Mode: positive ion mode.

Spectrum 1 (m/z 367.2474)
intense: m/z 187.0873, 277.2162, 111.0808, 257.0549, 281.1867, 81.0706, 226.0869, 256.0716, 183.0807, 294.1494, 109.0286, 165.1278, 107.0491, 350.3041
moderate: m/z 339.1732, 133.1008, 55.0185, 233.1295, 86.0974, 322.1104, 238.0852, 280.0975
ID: By mass alone: 111.0808 C7H11O+, 109.0286 C6H5O2+, 86.0974 C5H12N+, 81.0706 C6H9+, 55.0185 C3H3O+. Often a marker: 86.0974 (leucine or isoleucine immonium); isomers are possible. Elutes at 718 s.

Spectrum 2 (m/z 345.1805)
intense: m/z 152.1075 [C9H14NO+], 186.0919 [C12H12NO+], 242.1546 [C16H20NO+]
moderate: m/z 86.0973 [C5H12N+], 190.9906, 232.0968, 120.0810 [C8H10N+], 86.0606 [C4H8NO+]
faint: m/z 167.9741, 213.1241 [C10H17N2O3+], 300.1604 [C18H22NO3+], 154.1223, 180.1019 [C10H14NO2+], 299.1974, 192.9937, 176.0711 [C10H10NO2+], 96.0448 [C5H6NO+], 160.1337 [C8H18NO2+], 158.1176, 299.1414, 69.0708, 166.0861
ID: Likely formula C19H24N2O4 ([M+H]+, ion C19H25N2O4+). Confidence 0.78. Elutes at 718 s.

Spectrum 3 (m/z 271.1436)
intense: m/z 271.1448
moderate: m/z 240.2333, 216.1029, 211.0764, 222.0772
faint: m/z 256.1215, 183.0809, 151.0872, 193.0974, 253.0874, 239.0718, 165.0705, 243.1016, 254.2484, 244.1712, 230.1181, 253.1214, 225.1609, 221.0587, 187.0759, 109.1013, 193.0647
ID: Losses from the precursor: C6H6 to 193.0974. By mass alone: 151.0872 C8H11N2O+, 109.1013 C8H13+. Elutes at 718 s.

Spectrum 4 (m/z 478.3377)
intense: m/z 316.2861 [C18H38NO3+], 60.0452 [C2H6NO+], 306.2806
moderate: m/z 298.2754 [C18H36NO2+], 280.2645 [C18H34NO+], 224.1148 [C8H18NO6+], 86.0972 [C5H12N+], 316.2300, 85.0293 [C4H5O2+], 102.0559 [C4H8NO2+], 206.1032 [C8H16NO5+]
faint: m/z 358.2948, 137.0602 [C8H9O2+], 127.0396 [C6H7O3+], 84.0452 [C4H6NO+], 74.0608 [C3H8NO+], 340.2885, 237.1044, 282.2810 [C18H36NO+], 81.0341 [C5H5O+], 442.3156, 460.3299 [C24H46NO7+]
ID: Tentatively the lipid HexCer 18:0;O2 (C24H47NO8, [M+H]+). Confidence 0.60. Elutes at 718 s.

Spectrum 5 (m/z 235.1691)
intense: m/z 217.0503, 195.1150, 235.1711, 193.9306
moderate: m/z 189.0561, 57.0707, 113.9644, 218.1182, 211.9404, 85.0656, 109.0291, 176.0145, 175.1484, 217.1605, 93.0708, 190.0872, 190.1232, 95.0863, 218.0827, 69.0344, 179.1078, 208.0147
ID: The ion is C15H23O2+. Some main peaks are unassigned, so the spectrum may be mixed. Elutes at 718 s.

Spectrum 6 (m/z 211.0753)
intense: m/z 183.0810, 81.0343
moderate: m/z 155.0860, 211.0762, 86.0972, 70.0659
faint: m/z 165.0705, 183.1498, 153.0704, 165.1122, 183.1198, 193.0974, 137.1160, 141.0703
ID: Losses from the precursor: CO to 183.0810. By mass alone: 155.0860 C12H11+, 86.0972 C5H12N+, 81.0343 C5H5O+, 70.0659 C4H8N+. Often a marker: 86.0972 (leucine or isoleucine immonium); isomers are possible. Elutes at 719 s.

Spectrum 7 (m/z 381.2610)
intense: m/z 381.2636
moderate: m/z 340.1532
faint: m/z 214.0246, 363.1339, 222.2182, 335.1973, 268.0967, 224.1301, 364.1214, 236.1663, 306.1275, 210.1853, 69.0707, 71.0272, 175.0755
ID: The ion is C20H38NaO5+. Another ion of the same compound would help confirm this. Elutes at 719 s.

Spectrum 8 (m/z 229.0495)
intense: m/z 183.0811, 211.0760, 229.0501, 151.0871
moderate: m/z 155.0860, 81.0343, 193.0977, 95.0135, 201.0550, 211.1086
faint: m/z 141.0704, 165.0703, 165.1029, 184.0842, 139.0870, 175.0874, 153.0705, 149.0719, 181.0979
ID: Losses from the precursor: CO to 201.0550. By mass alone: 141.0704 C11H9+, 95.0135 C5H3O2+, 81.0343 C5H5O+. Elutes at 720 s.

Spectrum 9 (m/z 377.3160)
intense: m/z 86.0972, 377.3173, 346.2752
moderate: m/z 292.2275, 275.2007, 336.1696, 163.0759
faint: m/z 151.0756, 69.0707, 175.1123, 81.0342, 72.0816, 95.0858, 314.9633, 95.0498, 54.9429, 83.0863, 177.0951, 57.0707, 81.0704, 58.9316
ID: Formula candidates: C23H41N2O2+ (76% of fragment height). If right, neutral C23H40N2O2, [M+H]+. Assuming C23H41N2O2+: fragment formulas: 346.2752 C22H36NO2+, 292.2275 C18H30NO2+, 175.1123 C12H15O+, 163.0759 C10H11O2+, 151.0756 C9H11O2+, 95.0858 C7H11+, 95.0498 C6H7O+, 86.0972 C5H12N+, 81.0342 C5H5O+, 72.0816 C4H10N+, 69.0707 C5H9+. Losses from the precursor: CH5N to 346.2752. Elutes at 720 s.

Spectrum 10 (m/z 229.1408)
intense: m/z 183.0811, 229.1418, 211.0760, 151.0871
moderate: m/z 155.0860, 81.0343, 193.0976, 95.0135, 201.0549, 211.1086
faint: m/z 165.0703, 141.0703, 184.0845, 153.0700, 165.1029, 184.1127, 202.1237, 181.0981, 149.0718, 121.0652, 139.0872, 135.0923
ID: Unassigned. Elutes at 720 s.

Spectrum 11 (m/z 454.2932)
intense: m/z 282.2797 [C18H36NO+]
moderate: m/z 364.1182, 436.1358, 313.2764 [C19H37O3+], 86.0972 [C5H12N+]
faint: m/z 346.1070, 68.9041, 81.0344 [C5H5O+], 150.0654, 261.8032, 306.1453
ID: [M+H]+ of C21H44NO7P; a weak lead is GPNAE 16:0, CCCCCCCCCCCCCCCC(=O)NCCOP(=O)(O)OCC(O)CO or something close to it. Confidence 0.51. Elutes at 720 s.
Structure candidates for C21H44NO7P [M+H]+, most likely first: GPNAE 16:0, CCCCCCCCCCCCCCCC(=O)NCCOP(=O)(O)OCC(O)CO (51%); none of these (49%)

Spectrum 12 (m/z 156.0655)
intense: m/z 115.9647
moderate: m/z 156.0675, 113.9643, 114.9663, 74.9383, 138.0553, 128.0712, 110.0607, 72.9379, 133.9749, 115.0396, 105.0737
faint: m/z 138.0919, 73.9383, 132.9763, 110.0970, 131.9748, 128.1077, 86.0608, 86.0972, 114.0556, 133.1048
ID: Tentative composition C7H10NO3+. The call may need more than this one scan. Some main peaks are unassigned, so the spectrum may be mixed. Elutes at 720 s.

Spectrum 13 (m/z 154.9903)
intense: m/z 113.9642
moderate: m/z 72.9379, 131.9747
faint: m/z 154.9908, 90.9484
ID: Likely inorganic or metal-containing ion. Confidence 0.80. Elutes at 720 s.

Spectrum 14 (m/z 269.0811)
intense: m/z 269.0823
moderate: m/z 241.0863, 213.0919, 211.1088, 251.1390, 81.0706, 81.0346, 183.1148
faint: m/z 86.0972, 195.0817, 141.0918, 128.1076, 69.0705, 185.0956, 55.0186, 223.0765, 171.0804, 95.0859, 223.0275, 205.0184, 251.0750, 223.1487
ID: Losses from the precursor: CO to 241.0863, CH2O2 to 223.0765, C2H2O3 to 195.0817. By mass alone: 141.0918 C8H13O2+, 128.1076 C7H14NO+, 86.0972 C5H12N+, 81.0706 C6H9+, 69.0705 C5H9+, 55.0186 C3H3O+. Often a marker: 86.0972 (leucine or isoleucine immonium); isomers are possible. Elutes at 721 s.

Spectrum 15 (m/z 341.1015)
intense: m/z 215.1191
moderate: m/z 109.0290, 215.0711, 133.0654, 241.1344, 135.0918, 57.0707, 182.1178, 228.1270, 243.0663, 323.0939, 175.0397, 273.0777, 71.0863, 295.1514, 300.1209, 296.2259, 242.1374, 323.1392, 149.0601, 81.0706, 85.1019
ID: Tentative composition C19H17O6+. The call may need more than this one scan. Elutes at 721 s.

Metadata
Source given for the study: cereal vinegar sediment (food)
Instrument: Q Exactive HF-X
Sample: extract: 80% methanol; material: cereal vinegar sediment; method: positive mode, HSS T3, Q Exactive HF-X
Data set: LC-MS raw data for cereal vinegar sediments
